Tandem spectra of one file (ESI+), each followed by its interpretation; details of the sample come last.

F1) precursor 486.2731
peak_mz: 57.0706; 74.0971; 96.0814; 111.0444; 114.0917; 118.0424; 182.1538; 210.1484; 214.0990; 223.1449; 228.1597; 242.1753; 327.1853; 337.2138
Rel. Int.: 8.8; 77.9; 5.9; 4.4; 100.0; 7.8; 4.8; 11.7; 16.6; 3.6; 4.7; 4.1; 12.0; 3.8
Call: Low-mass fragments fit 114.0917 C6H12NO+, 96.0814 C6H10N+, 74.0971 C4H12N+. No formula scored well. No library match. Observed at 7.3 min.

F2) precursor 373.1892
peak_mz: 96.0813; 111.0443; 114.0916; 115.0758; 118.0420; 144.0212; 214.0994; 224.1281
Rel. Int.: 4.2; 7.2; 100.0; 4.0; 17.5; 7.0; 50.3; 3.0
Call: Low-mass fragments fit 114.0916 C6H12NO+, 111.0443 C6H7O2+. No formula scored well. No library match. Observed at 7.4 min.

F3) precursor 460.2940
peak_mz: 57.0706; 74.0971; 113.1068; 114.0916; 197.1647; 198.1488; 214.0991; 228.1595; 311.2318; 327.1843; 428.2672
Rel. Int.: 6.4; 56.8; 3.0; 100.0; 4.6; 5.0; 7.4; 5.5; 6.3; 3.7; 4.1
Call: Low-mass fragments fit 114.0916 C6H12NO+, 74.0971 C4H12N+, 57.0706 C4H9+. No formula scored well. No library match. Observed at 7.3 min.

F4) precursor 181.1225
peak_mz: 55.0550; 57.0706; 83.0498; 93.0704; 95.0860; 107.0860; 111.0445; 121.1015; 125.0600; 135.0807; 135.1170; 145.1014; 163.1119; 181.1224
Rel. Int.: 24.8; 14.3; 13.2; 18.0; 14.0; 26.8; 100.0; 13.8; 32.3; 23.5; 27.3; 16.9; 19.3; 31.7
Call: C11H17O2+; most likely C11H16O2 as [M+H]+. No structure assigned. (p = 0.85). Observed at 7.3 min.
Peak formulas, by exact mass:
55.0550 C4H7+
57.0706 C4H9+
83.0498 C5H7O+ loss of C6H10O
93.0704 C7H9+ loss of C4H8O2
95.0860 C7H11+ loss of C4H6O2
107.0860 C8H11+ loss of C3H6O2
111.0445 C6H7O2+ loss of C5H10
121.1015 C9H13+ loss of C2H4O2
125.0600 C7H9O2+ loss of C4H8
135.0807 C9H11O+ loss of C2H6O
135.1170 C10H15+ loss of CH2O2
145.1014 C11H13+ loss of 2 H2O
163.1119 C11H15O+ loss of H2O
181.1224 C11H17O2+ precursor

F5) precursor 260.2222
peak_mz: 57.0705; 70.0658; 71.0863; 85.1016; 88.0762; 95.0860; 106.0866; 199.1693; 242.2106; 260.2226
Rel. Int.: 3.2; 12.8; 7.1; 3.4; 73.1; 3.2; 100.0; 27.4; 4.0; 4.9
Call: [M+H]+ of C14H29NO3, probably N,N-bis(2-hydroxyethyl)decanamide, CCCCCCCCCC(=O)N(CCO)CCO. Likely class: Fatty Acyls. (p = 0.77). Observed at 7.6 min.
Possible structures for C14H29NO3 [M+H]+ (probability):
N,N-bis(2-hydroxyethyl)decanamide, CCCCCCCCCC(=O)N(CCO)CCO, p=77%
not listed, p=23%
Peak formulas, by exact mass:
70.0658 C4H8N+
71.0863 C5H11+
88.0762 C4H10NO+
106.0866 C4H12NO2+
199.1693 C12H23O2+ loss of C2H7NO
260.2226 C14H30NO3+ precursor

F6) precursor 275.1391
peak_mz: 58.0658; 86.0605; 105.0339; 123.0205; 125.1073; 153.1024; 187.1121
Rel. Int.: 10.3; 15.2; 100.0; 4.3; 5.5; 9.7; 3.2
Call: Best ion formula, uncertain: C15H19N2O3+. This ion alone may not settle the call. (p = 0.84). Observed at 7.5 min.
Peak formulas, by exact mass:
58.0658 C3H8N+
86.0605 C4H8NO+
105.0339 C7H5O+
125.1073 C7H13N2+
153.1024 C8H13N2O+

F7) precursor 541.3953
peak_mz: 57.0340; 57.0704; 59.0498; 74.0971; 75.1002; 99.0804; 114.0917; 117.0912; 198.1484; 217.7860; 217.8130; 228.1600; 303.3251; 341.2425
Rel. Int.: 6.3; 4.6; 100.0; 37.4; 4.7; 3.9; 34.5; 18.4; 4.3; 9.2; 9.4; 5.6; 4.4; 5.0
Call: [M+H]+ of C27H56O10, probably PPG (9), CC(O)COC(C)COC(C)COC(C)COC(C)COC(C)COC(C)COC(C)COC(C)CO. Likely class: Organooxygen compounds. A better scan would help confirm this. (p = 0.87). Observed at 7.7 min.
Possible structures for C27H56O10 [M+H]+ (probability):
PPG (9), CC(O)COC(C)COC(C)COC(C)COC(C)COC(C)COC(C)COC(C)COC(C)CO, p=87%
not listed, p=13%
Peak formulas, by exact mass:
57.0340 C3H5O+
57.0704 C4H9+
59.0498 C3H7O+
117.0912 C6H13O2+

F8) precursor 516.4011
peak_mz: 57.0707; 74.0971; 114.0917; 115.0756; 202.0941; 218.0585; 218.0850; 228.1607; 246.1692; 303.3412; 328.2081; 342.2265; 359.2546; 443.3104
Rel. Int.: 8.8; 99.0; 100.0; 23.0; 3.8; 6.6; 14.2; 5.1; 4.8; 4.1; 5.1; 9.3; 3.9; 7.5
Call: Low-mass fragments fit 115.0756 C6H11O2+, 114.0917 C6H12NO+, 74.0971 C4H12N+. Tentative formulas, best first: C27H54N3O6+ (score 0.30, explains 65%). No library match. Observed at 7.6 min.

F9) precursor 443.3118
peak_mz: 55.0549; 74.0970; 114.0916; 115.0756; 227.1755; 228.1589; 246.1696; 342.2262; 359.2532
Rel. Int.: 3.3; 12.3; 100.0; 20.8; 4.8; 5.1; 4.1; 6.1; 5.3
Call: Best ion formula, uncertain: C23H43N2O6+. This ion alone may not settle the call. (p = 0.53). Observed at 7.6 min.
Peak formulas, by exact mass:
74.0970 C4H12N+
114.0916 C6H12NO+
115.0756 C6H11O2+
227.1755 C12H23N2O2+
246.1696 C12H24NO4+

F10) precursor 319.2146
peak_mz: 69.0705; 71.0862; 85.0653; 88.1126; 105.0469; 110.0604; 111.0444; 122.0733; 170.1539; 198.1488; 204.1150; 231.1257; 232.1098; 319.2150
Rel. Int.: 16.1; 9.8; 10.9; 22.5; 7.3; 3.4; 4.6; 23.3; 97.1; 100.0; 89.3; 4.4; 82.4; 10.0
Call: Low-mass fragments fit 88.1126 C5H14N+, 85.0653 C5H9O+, 71.0862 C5H11+, 69.0705 C5H9+. No formula scored well. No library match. Observed at 7.5 min.

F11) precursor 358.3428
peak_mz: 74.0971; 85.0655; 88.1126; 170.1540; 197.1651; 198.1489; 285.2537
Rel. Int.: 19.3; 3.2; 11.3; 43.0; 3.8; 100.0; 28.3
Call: Low-mass fragments fit 170.1540 C10H20NO+, 88.1126 C5H14N+, 74.0971 C4H12N+. Tentative formulas, best first: C20H44N3O2+ (score 0.47, explains 67%). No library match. Observed at 7.5 min.

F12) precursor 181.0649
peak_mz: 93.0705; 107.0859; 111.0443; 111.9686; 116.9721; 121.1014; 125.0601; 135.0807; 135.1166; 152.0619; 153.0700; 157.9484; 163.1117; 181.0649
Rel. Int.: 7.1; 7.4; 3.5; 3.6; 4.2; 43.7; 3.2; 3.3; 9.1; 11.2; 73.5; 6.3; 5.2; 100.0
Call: Best ion formula, uncertain: C13H9O+. A better scan would help confirm this. (p = 0.85). Observed at 7.4 min.
Possible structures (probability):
Fluorenone, O=C1c2ccccc2-c2ccccc21 as [M+H]+, p=16%
4-phenylbenzoic-acid, O=C(O)c1ccc(-c2ccccc2)cc1 as [M+H-H2O]+, p=3%
not listed, p=81%
Peak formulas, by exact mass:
152.0619 C12H8+•
153.0700 C12H9+ loss of CO
181.0649 C13H9O+ precursor

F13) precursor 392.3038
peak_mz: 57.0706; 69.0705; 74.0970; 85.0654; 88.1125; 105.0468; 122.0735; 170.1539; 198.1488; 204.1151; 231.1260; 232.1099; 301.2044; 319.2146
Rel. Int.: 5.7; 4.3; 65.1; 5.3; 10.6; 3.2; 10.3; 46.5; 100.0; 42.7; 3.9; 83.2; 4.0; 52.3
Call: Low-mass fragments fit 170.1539 C10H20NO+, 88.1125 C5H14N+, 85.0654 C5H9O+, 74.0970 C4H12N+. No formula scored well. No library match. Observed at 7.5 min.

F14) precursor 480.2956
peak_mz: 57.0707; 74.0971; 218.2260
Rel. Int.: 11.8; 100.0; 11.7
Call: Best ion formula, uncertain: C26H42NO7+. This ion alone may not settle the call. (p = 0.69). Observed at 7.5 min.
Peak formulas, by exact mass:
57.0707 C4H9+
74.0971 C4H12N+

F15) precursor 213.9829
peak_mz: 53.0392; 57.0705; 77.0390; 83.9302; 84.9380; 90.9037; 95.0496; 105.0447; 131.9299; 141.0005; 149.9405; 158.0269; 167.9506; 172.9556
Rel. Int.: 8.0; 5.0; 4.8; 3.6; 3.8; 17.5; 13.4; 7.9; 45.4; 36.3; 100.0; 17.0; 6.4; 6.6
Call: Reads as inorganic or metal-containing ion. A better scan would help confirm this. (p = 0.78). Observed at 7.5 min.

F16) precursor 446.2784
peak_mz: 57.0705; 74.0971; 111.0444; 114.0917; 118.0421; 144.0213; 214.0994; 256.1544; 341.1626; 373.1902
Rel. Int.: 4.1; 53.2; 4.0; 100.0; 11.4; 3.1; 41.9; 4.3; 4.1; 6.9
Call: Low-mass fragments fit 114.0917 C6H12NO+, 74.0971 C4H12N+. No formula scored well. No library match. Observed at 7.4 min.

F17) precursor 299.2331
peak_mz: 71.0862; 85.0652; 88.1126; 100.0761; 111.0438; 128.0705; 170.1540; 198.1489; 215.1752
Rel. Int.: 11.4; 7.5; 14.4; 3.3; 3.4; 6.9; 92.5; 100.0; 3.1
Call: C16H31N2O3+; most likely C16H30N2O3 as [M+H]+. No structure assigned. (p = 0.71). Observed at 7.4 min.
Peak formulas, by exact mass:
71.0862 C5H11+
85.0652 C5H9O+
88.1126 C5H14N+
128.0705 C6H10NO2+
170.1540 C10H20NO+
198.1489 C11H20NO2+

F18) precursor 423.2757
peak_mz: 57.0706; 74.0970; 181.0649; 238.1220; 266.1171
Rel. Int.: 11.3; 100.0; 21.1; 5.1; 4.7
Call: Tentative formulas, best first: C25H35N4O2+ (score 0.84, explains 94%). If right, neutral C25H34N4O2, [M+H]+. Under C25H35N4O2+: peaks explained: 181.0649 C13H9O+, 74.0970 C4H12N+, 57.0706 C4H9+. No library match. Observed at 7.7 min.

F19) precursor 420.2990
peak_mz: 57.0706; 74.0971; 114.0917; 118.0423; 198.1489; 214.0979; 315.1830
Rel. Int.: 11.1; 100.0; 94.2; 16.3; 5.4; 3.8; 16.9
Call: Low-mass fragments fit 114.0917 C6H12NO+, 74.0971 C4H12N+. No formula scored well. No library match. Observed at 7.4 min.

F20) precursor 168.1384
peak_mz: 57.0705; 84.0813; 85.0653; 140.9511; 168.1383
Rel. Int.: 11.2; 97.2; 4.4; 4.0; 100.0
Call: C10H18NO+; most likely C10H17NO as [M+H]+. No structure assigned. (p = 0.70). Observed at 7.4 min.
Possible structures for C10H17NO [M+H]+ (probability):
3-methyl-N-pent-4-ynylbutanamide, C#CCCCNC(=O)CC(C)C, p=5%
N-pent-4-ynylpentanamide, C#CCCCNC(=O)CCCC, p=5%
not listed, p=90%
Peak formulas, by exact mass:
57.0705 C4H9+
84.0813 C5H10N+ loss of C5H8O
85.0653 C5H9O+ loss of C5H9N
168.1383 C10H18NO+ precursor

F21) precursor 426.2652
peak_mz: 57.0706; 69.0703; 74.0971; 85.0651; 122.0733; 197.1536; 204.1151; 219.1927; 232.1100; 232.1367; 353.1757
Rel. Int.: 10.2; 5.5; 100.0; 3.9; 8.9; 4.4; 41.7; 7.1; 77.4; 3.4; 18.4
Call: Low-mass fragments fit 74.0971 C4H12N+, 69.0703 C5H9+. Tentative formulas, best first: C26H36NO4+ (score 0.47, explains 77%). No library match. Observed at 7.4 min.

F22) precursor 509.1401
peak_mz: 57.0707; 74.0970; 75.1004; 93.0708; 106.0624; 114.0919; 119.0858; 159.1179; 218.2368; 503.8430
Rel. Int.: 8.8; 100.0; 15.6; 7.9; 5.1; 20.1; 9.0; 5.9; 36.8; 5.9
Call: Low-mass fragments fit 119.0858 C9H11+, 114.0919 C6H12NO+, 74.0970 C4H12N+. No formula scored well. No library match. Observed at 7.4 min.

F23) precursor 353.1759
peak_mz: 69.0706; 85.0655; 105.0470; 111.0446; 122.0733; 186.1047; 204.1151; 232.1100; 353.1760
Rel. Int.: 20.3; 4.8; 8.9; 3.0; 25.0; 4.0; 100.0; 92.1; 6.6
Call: C16H31Cl2N2O2+; most likely C16H30Cl2N2O2 as [M+H]+. No structure assigned. (p = 0.88). Observed at 7.4 min.
Possible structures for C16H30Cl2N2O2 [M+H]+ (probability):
O=C(CCCCC(=O)NCCCCCCl)NCCCCCCl (in silico), p=14%
not listed, p=86%
Peak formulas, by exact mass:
69.0706 C5H9+
85.0655 C5H9O+
105.0470 C5H10Cl+
122.0733 C5H13ClN+
204.1151 C10H19ClNO+
232.1100 C11H19ClNO2+
353.1760 C16H31Cl2N2O2+ precursor

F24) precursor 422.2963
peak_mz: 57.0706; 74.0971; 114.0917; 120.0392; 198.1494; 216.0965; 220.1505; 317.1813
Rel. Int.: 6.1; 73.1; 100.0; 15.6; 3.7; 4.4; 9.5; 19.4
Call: Low-mass fragments fit 114.0917 C6H12NO+, 74.0971 C4H12N+, 57.0706 C4H9+. No formula scored well. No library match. Observed at 7.5 min.

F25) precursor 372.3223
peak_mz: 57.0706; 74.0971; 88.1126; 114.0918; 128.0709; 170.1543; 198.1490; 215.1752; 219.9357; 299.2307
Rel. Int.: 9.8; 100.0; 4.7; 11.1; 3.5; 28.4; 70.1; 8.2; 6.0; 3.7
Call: Tentative formulas, best first: C20H42N3O3+ (score 0.85, explains 77%). If right, neutral C20H41N3O3, [M+H]+. Under C20H42N3O3+: assigned ions: 215.1752 C11H23N2O2+, 198.1490 C11H20NO2+, 170.1543 C10H20NO+, 114.0918 C6H12NO+, 88.1126 C5H14N+, 74.0971 C4H12N+, 57.0706 C4H9+. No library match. Observed at 7.4 min.

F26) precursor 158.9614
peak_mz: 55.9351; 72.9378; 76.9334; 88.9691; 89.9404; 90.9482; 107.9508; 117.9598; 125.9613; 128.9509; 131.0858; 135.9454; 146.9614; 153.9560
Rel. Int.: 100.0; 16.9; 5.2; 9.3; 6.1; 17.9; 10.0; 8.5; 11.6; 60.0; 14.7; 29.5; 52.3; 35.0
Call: Reads as inorganic or metal-containing ion. (p = 0.80). Observed at 7.5 min.

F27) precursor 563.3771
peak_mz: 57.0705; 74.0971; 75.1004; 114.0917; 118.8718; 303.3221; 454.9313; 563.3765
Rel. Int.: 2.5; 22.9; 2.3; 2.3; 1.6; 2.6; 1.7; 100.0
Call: Composition C27H56NaO10+; not identified further. This ion alone may not settle the call. Observed at 7.6 min.

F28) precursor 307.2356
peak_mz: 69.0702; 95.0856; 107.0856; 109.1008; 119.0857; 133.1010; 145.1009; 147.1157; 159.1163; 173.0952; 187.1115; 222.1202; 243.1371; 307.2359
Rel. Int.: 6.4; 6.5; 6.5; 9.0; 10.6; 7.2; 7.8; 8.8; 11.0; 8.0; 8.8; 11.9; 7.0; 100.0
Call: C16H32N2NaO2+; most likely C16H32N2O2 as [M+Na]+. No structure assigned. Likely class: Fatty Acyls. This ion alone may not settle the call. (p = 0.83). Observed at 7.5 min.
Peak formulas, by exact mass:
69.0702 C5H9+
95.0856 C7H11+
107.0856 C8H11+
109.1008 C8H13+
119.0857 C9H11+
133.1010 C10H13+
145.1009 C11H13+
159.1163 C12H15+
307.2359 C16H32N2NaO2+ precursor

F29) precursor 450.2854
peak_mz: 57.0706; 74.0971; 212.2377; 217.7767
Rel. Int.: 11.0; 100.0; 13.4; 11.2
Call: Low-mass fragments fit 74.0971 C4H12N+. Tentative formulas, best first: C25H40NO6+ (score 0.47, explains 59%). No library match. Observed at 7.4 min.

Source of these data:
Source given for the study: environmental samples
Instrument: Q Exactive
Preparation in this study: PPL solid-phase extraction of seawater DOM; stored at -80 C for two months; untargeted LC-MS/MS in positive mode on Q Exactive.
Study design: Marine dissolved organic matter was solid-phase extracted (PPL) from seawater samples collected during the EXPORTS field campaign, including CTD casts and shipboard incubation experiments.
Method: LC-MS/MS positive mode, Q Exactive
Material: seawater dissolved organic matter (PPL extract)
Setting: shipboard incubation experiment
Dataset: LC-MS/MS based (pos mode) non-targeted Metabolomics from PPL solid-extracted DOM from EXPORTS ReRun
